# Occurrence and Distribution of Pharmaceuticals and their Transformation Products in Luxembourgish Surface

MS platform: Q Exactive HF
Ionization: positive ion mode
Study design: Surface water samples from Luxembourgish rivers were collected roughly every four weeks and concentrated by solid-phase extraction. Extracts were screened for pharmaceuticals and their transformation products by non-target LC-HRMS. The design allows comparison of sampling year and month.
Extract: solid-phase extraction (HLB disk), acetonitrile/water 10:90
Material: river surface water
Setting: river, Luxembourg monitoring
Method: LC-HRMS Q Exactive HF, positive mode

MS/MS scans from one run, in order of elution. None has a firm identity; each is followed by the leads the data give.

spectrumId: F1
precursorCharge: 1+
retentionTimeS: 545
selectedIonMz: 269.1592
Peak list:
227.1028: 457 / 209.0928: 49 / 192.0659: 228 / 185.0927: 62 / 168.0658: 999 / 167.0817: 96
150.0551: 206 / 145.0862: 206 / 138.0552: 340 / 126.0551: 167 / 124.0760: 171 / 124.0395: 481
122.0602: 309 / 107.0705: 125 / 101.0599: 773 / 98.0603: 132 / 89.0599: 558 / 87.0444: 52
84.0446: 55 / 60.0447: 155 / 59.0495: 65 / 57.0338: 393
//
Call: Ion C11H25O7+, likely [M+H]+ of C11H24O7; structure open. Some main peaks are unassigned, so the spectrum may be mixed.

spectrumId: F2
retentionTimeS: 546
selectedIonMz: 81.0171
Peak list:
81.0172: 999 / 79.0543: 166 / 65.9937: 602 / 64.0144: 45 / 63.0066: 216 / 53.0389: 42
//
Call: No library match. Formula: undetermined. Neutral losses: H2O to 63.0066.

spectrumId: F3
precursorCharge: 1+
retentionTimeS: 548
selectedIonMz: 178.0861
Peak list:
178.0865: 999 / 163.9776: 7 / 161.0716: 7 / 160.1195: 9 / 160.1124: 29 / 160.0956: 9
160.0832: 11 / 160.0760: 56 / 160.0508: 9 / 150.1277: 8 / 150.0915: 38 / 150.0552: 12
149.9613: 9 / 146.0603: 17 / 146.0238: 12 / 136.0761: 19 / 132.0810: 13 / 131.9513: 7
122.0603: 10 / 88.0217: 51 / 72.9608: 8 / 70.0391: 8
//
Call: Ion C10H12NO2+, likely [M+H]+ of C10H11NO2; structure open.

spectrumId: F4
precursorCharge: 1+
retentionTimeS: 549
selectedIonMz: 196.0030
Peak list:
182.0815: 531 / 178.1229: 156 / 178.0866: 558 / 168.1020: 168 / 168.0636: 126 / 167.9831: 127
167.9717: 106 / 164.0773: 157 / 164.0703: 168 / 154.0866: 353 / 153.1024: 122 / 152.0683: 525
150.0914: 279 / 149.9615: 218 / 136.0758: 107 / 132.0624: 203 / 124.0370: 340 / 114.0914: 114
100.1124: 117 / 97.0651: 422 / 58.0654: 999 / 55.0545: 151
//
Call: Likely iron adduct ion: FeC4H12O5+. A better scan would help confirm this. Confidence 0.95.

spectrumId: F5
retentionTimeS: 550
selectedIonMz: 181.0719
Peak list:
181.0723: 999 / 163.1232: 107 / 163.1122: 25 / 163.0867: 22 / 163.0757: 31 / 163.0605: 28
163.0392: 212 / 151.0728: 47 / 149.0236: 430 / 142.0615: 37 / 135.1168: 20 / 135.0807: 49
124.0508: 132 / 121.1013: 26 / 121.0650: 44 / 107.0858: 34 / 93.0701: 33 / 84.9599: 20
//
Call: Ion C7H9N4O2+, likely [M+H]+ of C7H8N4O2; structure open.

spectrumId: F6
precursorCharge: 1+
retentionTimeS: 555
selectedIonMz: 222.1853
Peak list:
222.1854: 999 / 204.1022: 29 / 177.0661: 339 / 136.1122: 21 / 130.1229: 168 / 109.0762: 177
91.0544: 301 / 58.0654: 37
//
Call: Ion C14H24NO+, likely [M]+ of C14H24NO; structure open.

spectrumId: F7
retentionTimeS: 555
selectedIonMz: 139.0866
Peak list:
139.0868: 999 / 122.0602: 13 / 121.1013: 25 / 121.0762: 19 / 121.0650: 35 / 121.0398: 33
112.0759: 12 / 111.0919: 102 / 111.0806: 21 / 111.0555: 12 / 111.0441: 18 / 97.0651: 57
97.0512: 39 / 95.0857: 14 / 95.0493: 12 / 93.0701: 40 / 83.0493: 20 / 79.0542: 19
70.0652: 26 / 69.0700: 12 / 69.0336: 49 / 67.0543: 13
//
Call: Ion C7H11N2O+, likely [M+H]+ of C7H10N2O; structure open. Confidence 0.83.
Fragment ions: 67.0543 C5H7+ (C2H4N2O lost) | 69.0336 C4H5O+ (C3H6N2 lost) | 69.0700 C5H9+ (C2H2N2O lost) | 70.0652 C4H8N+ (C3H3NO lost) | 79.0542 C6H7+ (CH4N2O lost) | 83.0493 C5H7O+ (C2H4N2 lost) | 95.0493 C6H7O+ (CH4N2 lost) | 97.0651 C6H9O+ (CH2N2 lost) | 111.0555 C5H7N2O+ (C2H4 lost) | 111.0919 C6H11N2+ (CO lost) | 112.0759 C6H10NO+ (HCN lost) | 121.0762 C7H9N2+ (H2O lost) | 122.0602 C7H8NO+ (NH3 lost) | 139.0868 precursor

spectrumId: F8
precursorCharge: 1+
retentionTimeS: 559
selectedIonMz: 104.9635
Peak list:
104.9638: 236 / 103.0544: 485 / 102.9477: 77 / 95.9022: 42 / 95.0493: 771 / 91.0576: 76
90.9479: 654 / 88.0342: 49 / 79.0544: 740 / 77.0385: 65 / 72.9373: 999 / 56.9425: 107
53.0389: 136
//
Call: Likely iron adduct ion: FeCH5O2+. Confidence 0.97.

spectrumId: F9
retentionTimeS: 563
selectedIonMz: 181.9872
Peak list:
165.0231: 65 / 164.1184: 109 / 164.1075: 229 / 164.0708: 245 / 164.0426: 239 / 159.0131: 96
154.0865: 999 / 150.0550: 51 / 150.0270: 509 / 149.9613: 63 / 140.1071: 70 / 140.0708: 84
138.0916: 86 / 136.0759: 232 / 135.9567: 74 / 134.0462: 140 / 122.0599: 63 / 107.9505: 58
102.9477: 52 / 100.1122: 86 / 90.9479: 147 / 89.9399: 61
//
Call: Reads as inorganic or metal-containing ion. A better scan would help confirm this. Confidence 0.78.

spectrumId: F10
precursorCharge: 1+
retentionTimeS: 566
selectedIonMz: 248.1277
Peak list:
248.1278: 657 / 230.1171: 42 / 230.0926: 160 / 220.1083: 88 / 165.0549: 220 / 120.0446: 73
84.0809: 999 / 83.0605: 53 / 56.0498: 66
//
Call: Best ion formula, uncertain: C14H18NO3+. Confidence 0.63.
Fragment ions: 56.0498 C3H6N+ | 84.0809 C5H10N+ | 120.0446 C7H6NO+ | 165.0549 C9H9O3+ (C5H9N lost) | 230.1171 C14H16NO2+ (H2O lost) | 248.1278 precursor

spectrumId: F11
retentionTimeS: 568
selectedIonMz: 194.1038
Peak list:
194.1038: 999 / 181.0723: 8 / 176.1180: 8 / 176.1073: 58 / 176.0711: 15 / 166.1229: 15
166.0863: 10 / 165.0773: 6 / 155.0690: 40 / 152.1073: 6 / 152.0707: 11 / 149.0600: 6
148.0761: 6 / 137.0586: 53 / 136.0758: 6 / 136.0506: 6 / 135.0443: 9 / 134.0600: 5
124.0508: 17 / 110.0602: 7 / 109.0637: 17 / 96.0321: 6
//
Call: Best ion formula, uncertain: C8H12N5O+. The call may need more than this one scan.

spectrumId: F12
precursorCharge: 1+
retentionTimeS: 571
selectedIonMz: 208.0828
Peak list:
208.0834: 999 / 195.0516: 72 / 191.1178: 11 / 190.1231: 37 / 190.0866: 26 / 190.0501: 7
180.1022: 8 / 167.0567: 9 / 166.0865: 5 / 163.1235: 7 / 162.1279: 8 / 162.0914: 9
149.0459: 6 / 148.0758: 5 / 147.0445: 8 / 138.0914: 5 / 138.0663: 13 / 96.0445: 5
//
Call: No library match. Formula: undetermined. Fragments with one fitting formula: 167.0567 C6H7N4O2+, 149.0459 C6H5N4O+, 138.0663 C6H8N3O+.

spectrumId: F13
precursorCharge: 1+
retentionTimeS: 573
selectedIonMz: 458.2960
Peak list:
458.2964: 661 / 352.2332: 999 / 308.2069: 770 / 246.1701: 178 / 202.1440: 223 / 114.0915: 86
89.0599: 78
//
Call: Ion C20H44NO10+, likely [M+H]+ of C20H43NO10; structure open. Confidence 0.79.
Structure candidates for C20H43NO10 [M+H]+, most likely first: OCCOCCOCCOCCN(CCOCCOCCO)CCOCCOCCO (in silico) 15% | OCCOCCOCCOCCN(CCOCCO)CCOCCOCCOCCO (in silico) 3% | other 82%
Fragment ions: 89.0599 C4H9O2+ | 114.0915 C6H12NO+ | 202.1440 C10H20NO3+ | 246.1701 C12H24NO4+ | 308.2069 C14H30NO6+ | 352.2332 C16H34NO7+ | 458.2964 precursor

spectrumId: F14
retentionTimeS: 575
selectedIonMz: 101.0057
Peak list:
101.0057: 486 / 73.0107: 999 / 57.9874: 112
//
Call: Best ion formula, uncertain: C4H5OS+. May be an in-source fragment. Confidence 0.79.
Fragment ions: 73.0107 C3H5S+ (CO lost) | 101.0057 precursor

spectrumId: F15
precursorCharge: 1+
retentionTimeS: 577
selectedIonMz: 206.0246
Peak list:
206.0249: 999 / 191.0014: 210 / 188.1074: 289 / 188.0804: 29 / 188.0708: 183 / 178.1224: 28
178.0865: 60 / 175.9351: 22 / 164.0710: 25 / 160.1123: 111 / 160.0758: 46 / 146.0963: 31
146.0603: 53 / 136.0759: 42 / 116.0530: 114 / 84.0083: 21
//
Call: Best ion formula, uncertain: C8H9NNaO2S+. This ion alone may not settle the call.

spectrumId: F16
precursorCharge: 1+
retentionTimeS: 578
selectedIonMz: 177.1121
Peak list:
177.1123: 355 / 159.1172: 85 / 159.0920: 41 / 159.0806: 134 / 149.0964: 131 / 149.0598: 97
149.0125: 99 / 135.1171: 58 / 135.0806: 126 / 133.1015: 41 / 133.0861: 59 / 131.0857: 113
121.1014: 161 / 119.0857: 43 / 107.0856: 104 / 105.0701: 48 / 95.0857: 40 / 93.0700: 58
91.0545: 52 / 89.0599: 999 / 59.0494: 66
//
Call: Possibly a dimer of the ion at 89.0599. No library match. Candidate ion formulas, none certain: C8H17O4+ 0.12. Fragments with one fitting formula: 133.0861 C6H13O3+, 89.0599 C4H9O2+, 59.0494 C3H7O+.

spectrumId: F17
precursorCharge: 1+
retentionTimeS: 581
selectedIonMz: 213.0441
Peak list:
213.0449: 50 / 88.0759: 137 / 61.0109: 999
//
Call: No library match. Candidate ion formulas, none certain: C7H9N4O2S+ 0.17.

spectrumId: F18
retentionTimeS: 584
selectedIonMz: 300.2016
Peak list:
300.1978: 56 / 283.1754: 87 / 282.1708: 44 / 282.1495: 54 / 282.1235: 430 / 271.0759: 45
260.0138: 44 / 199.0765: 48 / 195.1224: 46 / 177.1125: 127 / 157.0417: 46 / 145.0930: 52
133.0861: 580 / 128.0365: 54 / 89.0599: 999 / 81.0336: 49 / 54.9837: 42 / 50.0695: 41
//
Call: Likely Hexaethylene glycol, OCCOCCOCCOCCOCCOCCO (C12H26O7, [M+NH4]+). Class: Organooxygen compounds. A better scan would help confirm this. Confidence 0.84.
Structure candidates for C12H26O7 [M+NH4]+, most likely first: Hexaethylene glycol, OCCOCCOCCOCCOCCOCCO 84% | other 16%
Fragment ions: 81.0336 C5H5O+ | 89.0599 C4H9O2+ | 133.0861 C6H13O3+ | 195.1224 C8H19O5+ | 283.1754 C12H27O7+ (NH3 lost)

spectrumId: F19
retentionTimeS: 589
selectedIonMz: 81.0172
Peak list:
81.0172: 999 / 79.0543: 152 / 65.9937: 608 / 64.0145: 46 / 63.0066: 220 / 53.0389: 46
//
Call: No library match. Formula: undetermined. Neutral losses: H2O to 63.0066.

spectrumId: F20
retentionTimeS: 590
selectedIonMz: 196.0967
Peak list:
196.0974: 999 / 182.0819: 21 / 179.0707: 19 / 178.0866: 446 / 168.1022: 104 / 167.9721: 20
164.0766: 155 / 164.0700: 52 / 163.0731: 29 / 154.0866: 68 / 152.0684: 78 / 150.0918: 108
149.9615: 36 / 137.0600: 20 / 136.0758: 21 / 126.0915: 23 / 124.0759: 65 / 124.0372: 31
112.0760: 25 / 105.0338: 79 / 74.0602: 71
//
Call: Ion C10H14NO3+, likely [M+H]+ of C10H13NO3; structure open. Confidence 0.72.
Fragment ions: 74.0602 C3H8NO+ | 105.0338 C7H5O+ (C3H9NO2 lost) | 112.0760 C6H10NO+ (C4H4O2 lost) | 124.0759 C7H10NO+ (C3H4O2 lost) | 126.0915 C7H12NO+ (C3H2O2 lost) | 136.0758 C8H10NO+ (C2H4O2 lost) | 137.0600 C8H9O2+ (C2H5NO lost) | 150.0918 C9H12NO+ (CH2O2 lost) | 154.0866 C8H12NO2+ (C2H2O lost) | 164.0700 C9H10NO2+ (CH4O lost) | 168.1022 C9H14NO2+ (CO lost) | 178.0866 C10H12NO2+ (H2O lost) | 179.0707 C10H11O3+ (NH3 lost) | 182.0819 C9H12NO3+ (CH2 lost) | 196.0974 precursor

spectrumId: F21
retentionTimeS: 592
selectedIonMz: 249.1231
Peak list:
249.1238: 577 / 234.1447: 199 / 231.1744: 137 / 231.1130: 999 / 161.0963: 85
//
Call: Ion C13H17N2O3+, likely [M+H]+ of C13H16N2O3; structure open. Confidence 0.75.
Structure candidates for C13H16N2O3 [M+H]+, most likely first: COc1ccc(C(O)c2nccn2C)cc1OC 8% | 1-(2,4-dimethoxyphenyl)-2-(1H-imidazol-2-yl)ethanol, COc1ccc(C(O)Cc2ncc[nH]2)c(OC)c1 3% | other 89%
Fragment ions: 161.0963 C11H13O+ (C2H4N2O2 lost) | 231.1130 C13H15N2O2+ (H2O lost) | 249.1238 precursor

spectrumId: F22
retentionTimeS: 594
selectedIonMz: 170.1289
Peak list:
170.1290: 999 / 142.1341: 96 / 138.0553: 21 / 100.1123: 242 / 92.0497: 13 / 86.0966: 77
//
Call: Ion C8H16N3O+, likely [M+H]+ of C8H15N3O; structure open. Confidence 0.86.
Fragment ions: 86.0966 C5H12N+ (C3H4N2O lost) | 92.0497 C6H6N+ (C2H10N2O lost) | 100.1123 C6H14N+ (C2H2N2O lost) | 142.1341 C7H16N3+ (CO lost) | 170.1290 precursor
